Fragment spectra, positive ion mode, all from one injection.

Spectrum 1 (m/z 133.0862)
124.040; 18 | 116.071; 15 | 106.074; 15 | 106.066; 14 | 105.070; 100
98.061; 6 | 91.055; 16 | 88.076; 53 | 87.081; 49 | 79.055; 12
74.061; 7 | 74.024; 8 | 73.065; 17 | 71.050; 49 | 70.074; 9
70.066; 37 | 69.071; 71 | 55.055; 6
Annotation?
Precursor loses CH2O2 to 87.081, 3 H2O to 79.055, C2H4O2 to 73.065, CH2O2 + H2O to 69.071. Low-mass fragments fit 88.076 C4H10NO+, 87.081 C5H11O+, 74.061 C3H8NO+, 74.024 C2H4NO2+, 73.065 C4H9O+. RT 316 s.

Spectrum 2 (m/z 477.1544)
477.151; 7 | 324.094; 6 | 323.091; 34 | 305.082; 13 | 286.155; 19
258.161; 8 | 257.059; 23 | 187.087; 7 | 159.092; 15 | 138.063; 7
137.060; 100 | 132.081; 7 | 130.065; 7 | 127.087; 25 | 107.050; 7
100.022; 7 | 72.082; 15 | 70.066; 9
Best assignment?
Low-mass fragments fit 159.092 C10H11N2+, 132.081 C9H10N+, 130.065 C9H8N+, 127.087 C6H11N2O+, 107.050 C7H7O+. Often a marker: 159.092 (tryptophan immonium); isomers are possible. RT 317 s.

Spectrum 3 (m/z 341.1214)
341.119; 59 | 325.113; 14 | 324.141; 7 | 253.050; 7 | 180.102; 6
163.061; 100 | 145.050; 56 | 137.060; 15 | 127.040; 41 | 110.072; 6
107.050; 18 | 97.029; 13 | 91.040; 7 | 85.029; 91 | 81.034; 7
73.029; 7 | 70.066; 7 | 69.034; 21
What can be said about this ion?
Low-mass fragments fit 163.061 C6H11O5+, 145.050 C6H9O4+, 127.040 C6H7O3+, 110.072 C5H8N3+, 107.050 C7H7O+, 97.029 C5H5O2+, 91.040 C3H7O3+, 85.029 C4H5O2+, 81.034 C5H5O+, 73.029 C3H5O2+, 70.066 C4H8N+. Often a marker: 163.061 (hexose oxonium); isomers are possible. Tentative formulas, best first: C14H22NaO8+ (score 0.14, explains 68%). RT 318 s.

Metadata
Species: Cyrtopodium glutiniferum
Instrument: Q Exactive Plus
Preparation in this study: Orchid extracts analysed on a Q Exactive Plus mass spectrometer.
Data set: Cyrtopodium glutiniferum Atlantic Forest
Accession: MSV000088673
